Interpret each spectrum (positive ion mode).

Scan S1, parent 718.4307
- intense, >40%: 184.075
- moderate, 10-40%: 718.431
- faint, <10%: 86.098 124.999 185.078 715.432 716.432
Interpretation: Probably PC 28:4;O3, C36H64NO11P, as [M+H]+. Estimated probability 0.75. Observed at 544 s.

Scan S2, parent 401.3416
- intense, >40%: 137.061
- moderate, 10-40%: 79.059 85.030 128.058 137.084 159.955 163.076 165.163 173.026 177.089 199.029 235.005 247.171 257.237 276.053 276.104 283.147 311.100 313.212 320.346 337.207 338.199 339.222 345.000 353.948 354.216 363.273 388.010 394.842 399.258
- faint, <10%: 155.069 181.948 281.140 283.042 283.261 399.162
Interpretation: Best ion formula, uncertain: C27H45O2+. Much of the strong signal is not assigned to this ion. Observed at 544 s.

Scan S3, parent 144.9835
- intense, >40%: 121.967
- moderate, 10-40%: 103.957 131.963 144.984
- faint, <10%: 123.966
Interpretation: Best ion formula, uncertain: C5H2N2NaS+. The call may need more than this one scan. Much of the strong signal is not assigned to this ion. Observed at 547 s.

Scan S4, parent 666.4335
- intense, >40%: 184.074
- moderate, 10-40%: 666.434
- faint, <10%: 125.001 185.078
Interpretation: Main product ions: 184.074 C5H15NO4P+, 125.001 C2H6O4P+. Probably PC 25:1;O2, C33H64NO10P, as [M+H]+. Estimated probability 0.83. Observed at 549 s.

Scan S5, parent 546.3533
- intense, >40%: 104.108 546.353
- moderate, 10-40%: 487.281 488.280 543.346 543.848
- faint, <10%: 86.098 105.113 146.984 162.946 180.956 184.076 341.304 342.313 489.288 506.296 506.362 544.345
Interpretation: Precursor loses C3H9N to 487.281. Tentatively the lipid LPC 18:0 (C26H54NO7P, [M+Na]+). Estimated probability 0.53. Observed at 550 s.

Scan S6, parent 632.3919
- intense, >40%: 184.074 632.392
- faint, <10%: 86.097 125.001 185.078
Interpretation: Tentatively the lipid PC 24:3;O (C32H58NO9P, [M+H]+). Estimated probability 0.80. Observed at 552 s.

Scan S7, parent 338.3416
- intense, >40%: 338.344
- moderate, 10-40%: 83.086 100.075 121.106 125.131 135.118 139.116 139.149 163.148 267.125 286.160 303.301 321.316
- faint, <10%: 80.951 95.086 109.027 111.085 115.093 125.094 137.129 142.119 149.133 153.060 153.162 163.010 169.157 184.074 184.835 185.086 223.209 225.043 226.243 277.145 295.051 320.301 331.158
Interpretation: Precursor loses NH3 to 321.316. The ion is C22H44NO+. Observed at 554 s.

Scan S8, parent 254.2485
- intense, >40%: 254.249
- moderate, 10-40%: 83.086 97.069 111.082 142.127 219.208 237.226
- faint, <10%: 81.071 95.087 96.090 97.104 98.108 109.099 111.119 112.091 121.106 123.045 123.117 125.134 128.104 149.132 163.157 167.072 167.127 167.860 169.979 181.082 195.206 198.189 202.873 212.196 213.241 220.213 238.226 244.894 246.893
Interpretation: The ion is C16H32NO+. Observed at 560 s.

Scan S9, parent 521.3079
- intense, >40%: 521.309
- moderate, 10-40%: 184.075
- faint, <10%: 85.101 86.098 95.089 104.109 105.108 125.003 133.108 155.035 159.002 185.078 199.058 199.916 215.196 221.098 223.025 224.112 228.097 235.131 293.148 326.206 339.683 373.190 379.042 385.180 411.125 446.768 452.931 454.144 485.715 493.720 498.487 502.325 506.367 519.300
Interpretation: By mass alone: 104.109 C5H14NO+, 86.098 C5H12N+. Often a marker: 104.109 (choline); isomers are possible. Candidate ion formulas, none certain: C24H45N2O10+ 0.11. Observed at 561 s.

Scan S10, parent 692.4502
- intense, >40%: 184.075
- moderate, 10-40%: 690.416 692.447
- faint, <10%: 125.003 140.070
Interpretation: C35H67NO10P+; most likely C35H66NO10P as [M+H]+. No structure assigned. Class: Glycerophospholipids. Estimated probability 0.89. Observed at 561 s.

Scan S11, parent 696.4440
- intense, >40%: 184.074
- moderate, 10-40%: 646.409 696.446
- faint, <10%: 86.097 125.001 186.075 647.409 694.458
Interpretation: Best ion formula, uncertain: C34H67NO11P+. Another ion of the same compound would help confirm this. Estimated probability 0.54. Observed at 570 s.

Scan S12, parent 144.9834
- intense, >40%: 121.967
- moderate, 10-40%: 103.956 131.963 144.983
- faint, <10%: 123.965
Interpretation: Best ion formula, uncertain: C5H2N2NaS+. The call may need more than this one scan. Much of the strong signal is not assigned to this ion. Observed at 579 s.

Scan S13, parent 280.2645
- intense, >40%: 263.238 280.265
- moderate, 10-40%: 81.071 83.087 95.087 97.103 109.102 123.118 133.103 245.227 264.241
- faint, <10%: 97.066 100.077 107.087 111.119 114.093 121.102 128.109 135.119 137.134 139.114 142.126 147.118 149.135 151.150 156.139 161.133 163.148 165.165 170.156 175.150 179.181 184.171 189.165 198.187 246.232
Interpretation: Precursor loses NH3 to 263.238. Probably FA 18:2 amide, C18H33NO, as [M+H]+. Estimated probability 0.71. Observed at 583 s.

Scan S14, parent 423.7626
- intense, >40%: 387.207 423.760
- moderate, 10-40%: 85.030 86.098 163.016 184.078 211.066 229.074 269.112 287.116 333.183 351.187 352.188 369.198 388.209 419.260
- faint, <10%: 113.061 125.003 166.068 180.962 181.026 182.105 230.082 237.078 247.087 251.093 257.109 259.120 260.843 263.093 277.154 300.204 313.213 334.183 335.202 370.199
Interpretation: By mass alone: 113.061 C6H9O2+, 85.030 C4H5O2+. Observed at 583 s.

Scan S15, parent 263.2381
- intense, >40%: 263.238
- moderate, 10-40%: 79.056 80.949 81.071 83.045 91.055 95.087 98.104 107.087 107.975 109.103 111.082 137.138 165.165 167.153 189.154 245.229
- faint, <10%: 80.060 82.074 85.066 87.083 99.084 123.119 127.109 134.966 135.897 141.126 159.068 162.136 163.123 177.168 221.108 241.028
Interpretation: Precursor loses H2O to 245.229. The ion is C18H31O+. Observed at 585 s.

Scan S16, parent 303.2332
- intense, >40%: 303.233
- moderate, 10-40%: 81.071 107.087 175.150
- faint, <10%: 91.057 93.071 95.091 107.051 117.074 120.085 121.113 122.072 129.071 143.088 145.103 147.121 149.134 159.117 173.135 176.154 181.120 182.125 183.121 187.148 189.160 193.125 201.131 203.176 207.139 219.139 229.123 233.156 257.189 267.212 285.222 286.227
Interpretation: Peaks explained: 285.222 C20H29O+, 233.156 C15H21O2+, 149.134 C11H17+, 107.087 C8H11+, 93.071 C7H9+, 81.071 C6H9+. The ion is C20H31O2+. Observed at 590 s.

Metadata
Organism or sample type: Mus musculus
MS platform: maXis 4G
Preparation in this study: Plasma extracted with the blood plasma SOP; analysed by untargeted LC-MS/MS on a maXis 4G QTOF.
Sample metadata: group: germ-free mouse
Project: Nobel twin study blood plasma
Keywords: blood, serum, twins, NAFLD, Cirrhosis
Repository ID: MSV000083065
